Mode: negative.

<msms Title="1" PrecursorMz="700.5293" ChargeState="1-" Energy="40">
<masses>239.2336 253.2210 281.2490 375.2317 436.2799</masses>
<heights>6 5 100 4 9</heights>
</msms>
The ion is C39H75NO7P-. This scan alone may not settle the call. Retention time: 14.0 min.

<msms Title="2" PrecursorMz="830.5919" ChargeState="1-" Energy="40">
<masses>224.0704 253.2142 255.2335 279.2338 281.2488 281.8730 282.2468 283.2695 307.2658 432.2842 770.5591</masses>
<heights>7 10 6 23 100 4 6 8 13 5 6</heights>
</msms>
Best ion formula, uncertain: C45H85NO10P-. This spectrum alone may not be enough to confirm it. Retention time: 13.7 min.

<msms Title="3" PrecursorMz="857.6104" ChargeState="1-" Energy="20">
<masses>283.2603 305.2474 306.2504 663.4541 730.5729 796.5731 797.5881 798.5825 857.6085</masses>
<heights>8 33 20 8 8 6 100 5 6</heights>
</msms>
The ion is C47H87NO10P-. The selected precursor is its M+1 isotope peak. Retention time: 14.0 min.

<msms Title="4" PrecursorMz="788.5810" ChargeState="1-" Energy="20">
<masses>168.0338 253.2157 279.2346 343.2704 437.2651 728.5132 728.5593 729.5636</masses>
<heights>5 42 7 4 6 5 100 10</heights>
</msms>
Ion C43H83NO9P-, likely [M+HCOO]- of C42H82NO7P; structure open. Likely class: Glycerophospholipids. Retention time: 13.3 min.
Peaks: m/z 728.5593 C41H79NO7P- (loss of C2H4O2) | m/z 437.2651 C21H42O7P- | m/z 253.2157 C16H29O2-

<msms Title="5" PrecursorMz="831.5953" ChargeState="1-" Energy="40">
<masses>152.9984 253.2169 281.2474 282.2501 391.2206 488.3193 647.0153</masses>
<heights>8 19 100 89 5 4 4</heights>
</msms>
Ion C45H85NO10P-, likely [M+HCOO]- of C44H84NO8P; structure open. Likely class: Glycerophospholipids. The selected precursor is its M+1 isotope peak. Retention time: 13.3 min.

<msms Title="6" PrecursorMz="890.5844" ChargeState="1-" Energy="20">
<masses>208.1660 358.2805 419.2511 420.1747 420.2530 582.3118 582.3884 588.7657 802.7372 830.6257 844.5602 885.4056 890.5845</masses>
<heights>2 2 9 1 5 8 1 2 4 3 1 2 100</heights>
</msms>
The ion is C47H86O13P-. The selected precursor is its M+1 isotope peak. Retention time: 13.7 min.

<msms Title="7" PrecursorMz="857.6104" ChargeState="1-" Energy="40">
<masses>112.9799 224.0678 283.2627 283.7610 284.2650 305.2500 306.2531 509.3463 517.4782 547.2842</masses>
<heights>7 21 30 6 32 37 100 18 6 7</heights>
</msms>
The ion is C47H87NO10P-. The selected precursor is its M+1 isotope peak. Retention time: 14.0 min.

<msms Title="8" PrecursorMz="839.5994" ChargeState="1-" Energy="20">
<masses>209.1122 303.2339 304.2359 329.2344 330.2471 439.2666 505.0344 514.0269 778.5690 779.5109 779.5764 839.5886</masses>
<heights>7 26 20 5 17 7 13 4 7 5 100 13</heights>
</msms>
Best ion formula, uncertain: C47H85NO9P-. The selected precursor is its M+1 isotope peak. Retention time: 13.2 min.

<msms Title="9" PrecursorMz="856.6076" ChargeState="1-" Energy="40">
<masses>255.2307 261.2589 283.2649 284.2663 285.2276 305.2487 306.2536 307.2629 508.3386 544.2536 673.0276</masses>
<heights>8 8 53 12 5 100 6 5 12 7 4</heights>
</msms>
Ion C47H87NO10P-, likely [M+HCOO]- of C46H86NO8P; structure open. Likely class: Glycerophospholipids. This scan alone may not settle the call. Retention time: 14.0 min.
Peaks: m/z 508.3386 C25H51NO7P- | m/z 307.2629 C20H35O2- | m/z 305.2487 C20H33O2- | m/z 261.2589 C19H33-

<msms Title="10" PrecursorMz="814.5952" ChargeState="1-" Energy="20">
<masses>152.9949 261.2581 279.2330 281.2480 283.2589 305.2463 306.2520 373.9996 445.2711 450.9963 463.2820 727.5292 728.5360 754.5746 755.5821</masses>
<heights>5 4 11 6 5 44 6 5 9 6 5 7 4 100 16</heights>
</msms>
Best ion formula, uncertain: C45H85NO9P-. Retention time: 13.7 min.
Peaks: m/z 755.5821 C43H82NO7P-• | m/z 754.5746 C43H81NO7P- (loss of C2H4O2) | m/z 728.5360 C44H75NO5P- (loss of CH10O4) | m/z 463.2820 C23H44O7P- | m/z 445.2711 C23H42O6P- | m/z 281.2480 C18H33O2- | m/z 279.2330 C18H31O2- | m/z 261.2581 C19H33- | m/z 152.9949 C3H6O5P-

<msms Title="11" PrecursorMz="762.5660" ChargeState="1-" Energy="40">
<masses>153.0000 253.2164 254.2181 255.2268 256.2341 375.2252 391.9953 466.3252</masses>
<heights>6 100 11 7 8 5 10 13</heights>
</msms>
Best ion formula, uncertain: C41H81NO9P-. This spectrum alone may not be enough to confirm it. Retention time: 13.4 min.
Peaks: m/z 253.2164 C16H29O2-

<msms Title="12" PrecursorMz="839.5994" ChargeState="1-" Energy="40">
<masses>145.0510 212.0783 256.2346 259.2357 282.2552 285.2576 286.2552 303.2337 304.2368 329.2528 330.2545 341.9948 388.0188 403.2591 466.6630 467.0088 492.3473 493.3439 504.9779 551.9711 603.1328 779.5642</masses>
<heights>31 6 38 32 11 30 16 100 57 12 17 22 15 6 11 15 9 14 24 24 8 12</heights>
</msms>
Best ion formula, uncertain: C47H85NO9P-. The selected precursor is its M+1 isotope peak. Retention time: 13.2 min.

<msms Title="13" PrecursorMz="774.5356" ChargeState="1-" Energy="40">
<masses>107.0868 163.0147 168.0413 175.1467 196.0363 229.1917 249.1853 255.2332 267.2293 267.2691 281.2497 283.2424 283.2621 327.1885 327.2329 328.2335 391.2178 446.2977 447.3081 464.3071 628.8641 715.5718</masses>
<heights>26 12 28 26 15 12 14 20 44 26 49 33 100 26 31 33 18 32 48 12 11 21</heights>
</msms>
Unassigned. Retention time: 13.4 min.

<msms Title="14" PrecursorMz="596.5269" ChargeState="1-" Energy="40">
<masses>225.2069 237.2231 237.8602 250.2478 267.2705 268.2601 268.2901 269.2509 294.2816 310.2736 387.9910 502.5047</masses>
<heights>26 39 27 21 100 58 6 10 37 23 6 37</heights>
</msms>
The ion is C36H70NO5-. This scan alone may not settle the call. Retention time: 13.8 min.

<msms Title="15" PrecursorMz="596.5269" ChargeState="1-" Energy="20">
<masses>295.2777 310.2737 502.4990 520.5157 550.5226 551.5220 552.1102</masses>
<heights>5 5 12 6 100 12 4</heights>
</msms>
Best ion formula, uncertain: C36H70NO5-. This ion alone may not settle the call. Retention time: 13.4 min.

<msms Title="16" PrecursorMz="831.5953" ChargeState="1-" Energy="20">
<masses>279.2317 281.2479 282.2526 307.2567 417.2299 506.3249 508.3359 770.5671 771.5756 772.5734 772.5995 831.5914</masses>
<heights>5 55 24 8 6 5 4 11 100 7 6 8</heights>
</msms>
Ion C45H85NO10P-, likely [M+HCOO]- of C44H84NO8P; structure open. Likely class: Glycerophospholipids. The selected precursor is its M+1 isotope peak. Retention time: 13.5 min.

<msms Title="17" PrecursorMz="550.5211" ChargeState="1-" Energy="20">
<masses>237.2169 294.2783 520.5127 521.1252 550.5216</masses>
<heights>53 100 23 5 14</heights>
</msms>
Probably Cer 35:1;O2, C35H69NO3, as [M-H]-. Retention time: 13.6 min.
Peaks: m/z 550.5216 precursor | m/z 294.2783 C19H36NO-

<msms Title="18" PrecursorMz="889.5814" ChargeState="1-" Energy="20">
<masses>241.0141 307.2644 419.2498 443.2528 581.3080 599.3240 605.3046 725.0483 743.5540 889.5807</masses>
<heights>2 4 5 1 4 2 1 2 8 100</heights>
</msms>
The ion is C47H86O13P-. Retention time: 13.5 min.

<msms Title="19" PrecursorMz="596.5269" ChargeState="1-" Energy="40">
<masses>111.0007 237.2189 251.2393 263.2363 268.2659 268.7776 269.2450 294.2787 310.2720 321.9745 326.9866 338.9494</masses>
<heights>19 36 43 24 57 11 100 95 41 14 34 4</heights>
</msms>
Best ion formula, uncertain: C36H70NO5-. This ion alone may not settle the call. Much of the strong signal is not assigned to this ion. Retention time: 13.4 min.

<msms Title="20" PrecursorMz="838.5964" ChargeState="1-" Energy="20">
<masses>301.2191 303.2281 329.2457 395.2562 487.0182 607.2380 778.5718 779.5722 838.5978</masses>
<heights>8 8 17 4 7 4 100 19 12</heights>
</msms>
Probably PC O-38:5, C46H84NO7P, as [M+HCOO]-. This scan alone may not settle the call. Retention time: 13.2 min.
Peaks: m/z 838.5978 precursor | m/z 778.5718 C45H81NO7P- (loss of C2H4O2) | m/z 395.2562 C19H40O6P-

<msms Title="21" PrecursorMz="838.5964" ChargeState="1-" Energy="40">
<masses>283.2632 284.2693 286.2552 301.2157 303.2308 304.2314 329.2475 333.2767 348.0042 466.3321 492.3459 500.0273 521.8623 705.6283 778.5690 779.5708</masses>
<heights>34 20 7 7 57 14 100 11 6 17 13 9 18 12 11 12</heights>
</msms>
Probably PC O-38:5, C46H84NO7P, as [M+HCOO]-. Retention time: 13.2 min.

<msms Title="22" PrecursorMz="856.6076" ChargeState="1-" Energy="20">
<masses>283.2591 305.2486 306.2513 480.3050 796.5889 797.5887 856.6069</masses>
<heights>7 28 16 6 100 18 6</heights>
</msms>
Ion C47H87NO10P-, likely [M+HCOO]- of C46H86NO8P; structure open. Retention time: 14.0 min.

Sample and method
MS platform: Agilent 6560 Ion Mobility
Preparation in this study: Cell lysis, methanol protein precipitation, MTBE liquid-liquid extraction with SPLASH LIPIDOMIX; hydrophobic phase analysed by reversed-phase LC-MS (Hypersil GOLD aQ) on Agilent 6560 ion mobility, negative mode.
This injection: method: negative mode, DDA, reversed phase lipidomics; run type: pooled QC; chromatography: Reversed phase; Thermo Hypersil GOLD aQ (100 x 2.1mm,1.9um); material: Kidney
Title: Hypertonic stress promotes intracellular lipid accumulation via glutamine anaplerosis
